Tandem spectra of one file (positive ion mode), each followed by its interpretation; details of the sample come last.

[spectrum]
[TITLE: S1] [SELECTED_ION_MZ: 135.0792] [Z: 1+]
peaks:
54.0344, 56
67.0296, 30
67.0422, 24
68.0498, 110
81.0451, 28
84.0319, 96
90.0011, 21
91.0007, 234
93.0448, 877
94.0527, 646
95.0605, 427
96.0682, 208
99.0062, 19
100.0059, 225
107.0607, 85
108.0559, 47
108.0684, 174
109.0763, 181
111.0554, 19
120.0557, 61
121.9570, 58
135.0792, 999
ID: Neutral losses: HCN to 108.0684. Fragments with one fitting formula: 120.0557 C6H6N3+, 108.0559 C5H6N3+, 107.0607 C6H7N2+, 95.0605 C5H7N2+, 93.0448 C5H5N2+, 68.0498 C4H6N+. No confident formula. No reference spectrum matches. Observed at 6.5 min.

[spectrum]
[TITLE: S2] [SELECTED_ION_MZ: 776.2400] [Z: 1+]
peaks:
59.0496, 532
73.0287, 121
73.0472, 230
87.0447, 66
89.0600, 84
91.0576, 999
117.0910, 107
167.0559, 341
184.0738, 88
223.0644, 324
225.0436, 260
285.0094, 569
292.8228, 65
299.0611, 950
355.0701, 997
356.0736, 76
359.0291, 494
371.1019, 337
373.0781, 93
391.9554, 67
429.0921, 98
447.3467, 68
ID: Likely siloxane background ion. Confidence 0.95. Observed at 6.4 min.

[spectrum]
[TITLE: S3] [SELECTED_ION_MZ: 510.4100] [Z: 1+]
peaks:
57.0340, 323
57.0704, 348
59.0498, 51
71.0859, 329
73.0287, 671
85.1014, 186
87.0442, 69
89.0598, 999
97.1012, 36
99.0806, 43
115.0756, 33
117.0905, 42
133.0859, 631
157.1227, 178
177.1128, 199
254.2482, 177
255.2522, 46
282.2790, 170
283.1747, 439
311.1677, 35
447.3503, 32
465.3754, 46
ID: Fragments with one fitting formula: 157.1227 C9H17O2+, 133.0859 C6H13O3+, 89.0598 C4H9O2+, 87.0442 C4H7O2+, 85.1014 C6H13+, 73.0287 C3H5O2+, 71.0859 C5H11+, 59.0498 C3H7O+, 57.0704 C4H9+, 57.0340 C3H5O+. Commonly read as 133.0859 (polyethylene glycol unit), 89.0598 (polyethylene glycol unit), though other structures fit. No confident formula. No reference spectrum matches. Observed at 6.5 min.

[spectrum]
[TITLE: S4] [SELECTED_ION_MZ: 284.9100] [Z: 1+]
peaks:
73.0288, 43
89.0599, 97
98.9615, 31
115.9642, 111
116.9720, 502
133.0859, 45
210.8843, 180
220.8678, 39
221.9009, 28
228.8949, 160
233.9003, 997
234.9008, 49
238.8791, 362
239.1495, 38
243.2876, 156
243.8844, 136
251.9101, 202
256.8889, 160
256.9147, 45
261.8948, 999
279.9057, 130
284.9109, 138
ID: Likely inorganic or metal-containing ion. Confidence 0.80. Observed at 6.7 min.

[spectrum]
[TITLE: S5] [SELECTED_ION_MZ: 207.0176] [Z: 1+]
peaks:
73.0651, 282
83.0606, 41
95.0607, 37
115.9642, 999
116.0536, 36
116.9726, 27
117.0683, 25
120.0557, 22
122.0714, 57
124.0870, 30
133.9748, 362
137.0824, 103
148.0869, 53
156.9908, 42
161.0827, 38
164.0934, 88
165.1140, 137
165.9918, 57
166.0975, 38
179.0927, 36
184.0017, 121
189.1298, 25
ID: Likely inorganic or metal-containing ion. This scan alone may not settle the call. Confidence 0.78. Observed at 6.4 min.

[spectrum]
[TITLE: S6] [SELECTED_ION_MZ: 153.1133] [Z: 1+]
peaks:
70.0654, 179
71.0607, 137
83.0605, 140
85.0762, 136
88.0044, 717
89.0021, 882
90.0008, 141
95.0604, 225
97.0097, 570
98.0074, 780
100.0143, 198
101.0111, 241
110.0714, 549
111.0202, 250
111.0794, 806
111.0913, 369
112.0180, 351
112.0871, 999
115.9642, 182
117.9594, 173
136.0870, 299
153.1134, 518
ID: Best ion formula, uncertain: C7H13N4+. Observed at 6.3 min.

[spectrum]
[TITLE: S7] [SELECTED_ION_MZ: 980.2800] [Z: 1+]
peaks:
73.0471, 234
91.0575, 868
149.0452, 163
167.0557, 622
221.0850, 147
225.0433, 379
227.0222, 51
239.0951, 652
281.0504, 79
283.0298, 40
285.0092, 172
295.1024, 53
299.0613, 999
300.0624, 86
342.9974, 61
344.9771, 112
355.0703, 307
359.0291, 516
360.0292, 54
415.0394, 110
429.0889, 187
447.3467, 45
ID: Likely siloxane background ion. Confidence 0.95. Observed at 6.8 min.

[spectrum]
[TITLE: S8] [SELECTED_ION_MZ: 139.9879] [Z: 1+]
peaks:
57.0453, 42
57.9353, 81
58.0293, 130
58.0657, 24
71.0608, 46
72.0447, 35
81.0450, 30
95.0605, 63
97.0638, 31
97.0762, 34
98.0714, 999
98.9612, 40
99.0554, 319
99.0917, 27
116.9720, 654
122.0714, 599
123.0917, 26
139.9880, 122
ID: No confident formula. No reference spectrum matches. Observed at 6.3 min.

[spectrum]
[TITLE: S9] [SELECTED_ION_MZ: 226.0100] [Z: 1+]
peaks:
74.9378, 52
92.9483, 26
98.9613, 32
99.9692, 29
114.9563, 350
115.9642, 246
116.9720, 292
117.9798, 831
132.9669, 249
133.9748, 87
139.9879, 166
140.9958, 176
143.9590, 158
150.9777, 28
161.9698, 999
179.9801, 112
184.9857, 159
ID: Likely inorganic or metal-containing ion. Confidence 0.80. Observed at 6.3 min.

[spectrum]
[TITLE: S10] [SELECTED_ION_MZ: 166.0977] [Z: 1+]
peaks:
81.0449, 30
83.0606, 187 <C4H7N2+ (C4H5NO lost)>
84.9457, 29
95.0603, 33
97.0762, 36
102.9564, 63
107.0603, 84 <C6H7N2+ (C2H5NO lost)>
109.0763, 29
111.0916, 26
116.9719, 54
122.0714, 492 <C6H8N3+ (C2H4O lost)>
123.0668, 29
123.0750, 43
124.0870, 999 <C6H10N3+ (C2H2O lost)>
125.0822, 768
125.9722, 75
138.0666, 25
138.1026, 41 <C7H12N3+ (CO lost)>
148.0870, 110 <C8H10N3+ (H2O lost)>
150.1028, 31
166.0976, 365 <C8H12N3O+ (precursor)>
ID: C8H12N3O+; most likely C8H11N3O as [M+H]+. No structure assigned. Confidence 0.87. Observed at 6.5 min.
Candidates for C8H11N3O [M+H]+, with the chance of each: N-[(2-methylpyrimidin-4-yl)methyl]acetamide, CC(=O)NCc1ccnc(C)n1: 0.05; CC(=O)Cc1cnc(C)nc1N (in silico): 0.05; Cc1ncc(CCC=O)c(N)n1 (in silico): 0.03; not listed: 0.87

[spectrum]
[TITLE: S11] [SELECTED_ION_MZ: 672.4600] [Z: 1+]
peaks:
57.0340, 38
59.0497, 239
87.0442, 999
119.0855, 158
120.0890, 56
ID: Fragments with one fitting formula: 119.0855 C9H11+, 87.0442 C4H7O2+, 59.0497 C3H7O+. No confident formula. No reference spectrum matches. Observed at 6.3 min.

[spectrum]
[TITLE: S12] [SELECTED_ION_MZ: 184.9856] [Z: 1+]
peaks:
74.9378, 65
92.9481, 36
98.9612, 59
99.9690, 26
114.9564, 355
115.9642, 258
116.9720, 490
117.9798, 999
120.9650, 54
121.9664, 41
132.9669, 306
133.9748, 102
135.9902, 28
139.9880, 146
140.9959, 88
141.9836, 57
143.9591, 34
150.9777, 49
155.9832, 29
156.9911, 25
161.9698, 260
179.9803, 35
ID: Likely inorganic or metal-containing ion. Confidence 0.80. Observed at 6.3 min.

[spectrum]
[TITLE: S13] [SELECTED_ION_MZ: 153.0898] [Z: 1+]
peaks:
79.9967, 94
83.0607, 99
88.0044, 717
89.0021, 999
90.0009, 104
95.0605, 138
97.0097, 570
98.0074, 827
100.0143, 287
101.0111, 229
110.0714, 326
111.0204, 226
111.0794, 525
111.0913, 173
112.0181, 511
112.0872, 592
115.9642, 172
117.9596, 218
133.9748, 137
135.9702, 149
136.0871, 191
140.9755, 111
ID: Neutral losses: C2H2O to 111.0794. Fragments with one fitting formula: 136.0871 C7H10N3+, 112.0872 C5H10N3+, 111.0913 C6H11N2+, 110.0714 C5H8N3+, 95.0605 C5H7N2+, 83.0607 C4H7N2+. Commonly read as 110.0714 (histidine immonium), though other structures fit. No confident formula. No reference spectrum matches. Observed at 6.8 min.

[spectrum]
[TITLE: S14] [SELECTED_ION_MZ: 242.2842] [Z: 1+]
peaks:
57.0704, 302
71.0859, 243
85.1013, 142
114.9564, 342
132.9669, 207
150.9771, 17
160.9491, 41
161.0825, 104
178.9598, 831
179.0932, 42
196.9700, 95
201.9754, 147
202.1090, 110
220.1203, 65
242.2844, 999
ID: The ion is C16H36N+. Possibly formed in the source. Some main peaks are unassigned, so the spectrum may be mixed. Observed at 6.7 min.

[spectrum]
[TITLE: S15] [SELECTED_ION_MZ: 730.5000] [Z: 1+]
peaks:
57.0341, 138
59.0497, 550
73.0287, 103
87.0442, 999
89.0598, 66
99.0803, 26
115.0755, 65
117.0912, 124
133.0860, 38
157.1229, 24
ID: Fragments with one fitting formula: 117.0912 C6H13O2+, 115.0755 C6H11O2+, 89.0598 C4H9O2+, 87.0442 C4H7O2+, 73.0287 C3H5O2+, 59.0497 C3H7O+, 57.0341 C3H5O+. Tentative formulas, best first: C39H73NO9P+, score 0.45; C41H68N3O8+, score 0.17. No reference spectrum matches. Observed at 6.8 min.

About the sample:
Sample origin: Homo sapiens
Instrument: Q Exactive
Study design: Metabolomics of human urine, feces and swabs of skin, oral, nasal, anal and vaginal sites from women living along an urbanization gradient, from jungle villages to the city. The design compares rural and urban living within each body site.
Material: standard mix of compounds
Method: C18 positive ESI, Q Exactive
Run type: standard
Project: Amerindians UrbanizationGradient
Keywords: feces, urine, skin, urban
MassIVE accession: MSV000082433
